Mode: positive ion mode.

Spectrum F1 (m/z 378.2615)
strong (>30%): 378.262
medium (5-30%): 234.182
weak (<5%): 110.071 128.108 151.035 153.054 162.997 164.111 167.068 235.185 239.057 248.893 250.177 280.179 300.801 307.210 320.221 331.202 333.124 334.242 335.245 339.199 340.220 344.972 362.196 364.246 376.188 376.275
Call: Tentative composition C22H36NO4+. This ion alone may not settle the call. RT 3.5 min.
Assigned peaks: 128.108 = C7H14NO+; 153.054 = C8H9O3+; 250.177 = C15H24NO2+; 320.221 = C19H30NO3+ (C3H6O lost); 364.246 = C21H34NO4+ (CH2 lost); 378.262 = C22H36NO4+ (precursor)

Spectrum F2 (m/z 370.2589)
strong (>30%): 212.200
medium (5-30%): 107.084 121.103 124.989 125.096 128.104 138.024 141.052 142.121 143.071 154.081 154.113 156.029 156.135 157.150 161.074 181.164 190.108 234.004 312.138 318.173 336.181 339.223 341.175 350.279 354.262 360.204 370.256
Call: Tentative composition C20H36NO5+. This ion alone may not settle the call. RT 3.8 min.
Assigned peaks: 107.084 = C8H11+; 125.096 = C8H13O+; 143.071 = C7H11O3+; 156.029 = C6H6NO4+; 190.108 = C8H16NO4+; 212.200 = C13H26NO+; 370.256 = C20H36NO5+ (precursor)

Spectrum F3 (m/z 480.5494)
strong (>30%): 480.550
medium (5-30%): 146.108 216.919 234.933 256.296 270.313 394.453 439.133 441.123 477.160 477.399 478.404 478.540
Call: Tentative composition C33H70N+. This scan alone may not settle the call. RT 12.0 min.

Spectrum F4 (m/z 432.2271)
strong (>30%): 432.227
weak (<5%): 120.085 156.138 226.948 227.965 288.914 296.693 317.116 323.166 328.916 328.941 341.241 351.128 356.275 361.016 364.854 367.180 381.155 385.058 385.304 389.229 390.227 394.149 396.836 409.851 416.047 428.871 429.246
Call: Tentative composition C23H36ClNNaO3+. This ion alone may not settle the call. RT 6.4 min.

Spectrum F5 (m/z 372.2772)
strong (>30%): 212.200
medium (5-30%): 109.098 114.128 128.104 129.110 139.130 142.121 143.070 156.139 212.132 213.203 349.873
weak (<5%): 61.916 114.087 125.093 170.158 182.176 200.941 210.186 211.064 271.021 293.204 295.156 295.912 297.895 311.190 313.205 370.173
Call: Tentative composition C20H38NO5+. This scan alone may not settle the call. RT 3.6 min.
Assigned peaks: 114.128 = C7H16N+; 142.121 = C8H16NO+; 143.070 = C7H11O3+; 156.139 = C9H18NO+; 212.200 = C13H26NO+

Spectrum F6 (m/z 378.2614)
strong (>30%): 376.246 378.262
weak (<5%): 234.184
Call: Tentative composition C20H37NNaO4+. RT 3.9 min.

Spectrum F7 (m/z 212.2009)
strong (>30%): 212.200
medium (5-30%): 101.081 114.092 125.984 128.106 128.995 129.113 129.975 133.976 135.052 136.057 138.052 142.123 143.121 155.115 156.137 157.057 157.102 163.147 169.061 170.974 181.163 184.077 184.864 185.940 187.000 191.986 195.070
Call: Tentative composition C13H26NO+. RT 4.2 min.

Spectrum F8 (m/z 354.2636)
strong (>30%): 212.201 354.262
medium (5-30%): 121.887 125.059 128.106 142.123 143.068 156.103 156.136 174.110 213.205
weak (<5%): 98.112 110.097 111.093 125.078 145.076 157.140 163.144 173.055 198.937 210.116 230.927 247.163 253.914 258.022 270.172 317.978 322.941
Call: Tentative composition C20H36NO4+. RT 3.9 min.
Assigned peaks: 125.059 = C7H9O2+; 128.106 = C7H14NO+; 142.123 = C8H16NO+; 156.103 = C8H14NO2+; 156.136 = C9H18NO+; 212.201 = C13H26NO+; 270.172 = C14H24NO4+ (C6H12 lost); 354.262 = C20H36NO4+ (precursor)

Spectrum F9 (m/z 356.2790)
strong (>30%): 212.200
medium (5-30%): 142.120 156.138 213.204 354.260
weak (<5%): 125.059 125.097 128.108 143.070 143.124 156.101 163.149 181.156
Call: Tentative composition C20H38NO4+. RT 4.0 min.
Assigned peaks: 128.108 = C7H14NO+; 156.138 = C9H18NO+; 212.200 = C13H26NO+

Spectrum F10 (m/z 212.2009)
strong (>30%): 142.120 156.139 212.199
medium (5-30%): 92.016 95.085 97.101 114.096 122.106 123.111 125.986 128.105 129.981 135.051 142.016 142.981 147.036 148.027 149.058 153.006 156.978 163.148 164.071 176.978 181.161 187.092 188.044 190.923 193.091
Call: Tentative composition C13H26NO+. RT 3.7 min.

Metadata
Species: Cyanobacteria
Instrument: maXis
Study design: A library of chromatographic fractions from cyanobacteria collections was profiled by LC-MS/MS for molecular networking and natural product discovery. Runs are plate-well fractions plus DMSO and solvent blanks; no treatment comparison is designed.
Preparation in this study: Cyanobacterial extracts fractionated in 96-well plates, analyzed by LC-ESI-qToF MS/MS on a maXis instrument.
Sample: method: LC-ESI-qToF MS/MS, maXis
Title: Cyanobacteria
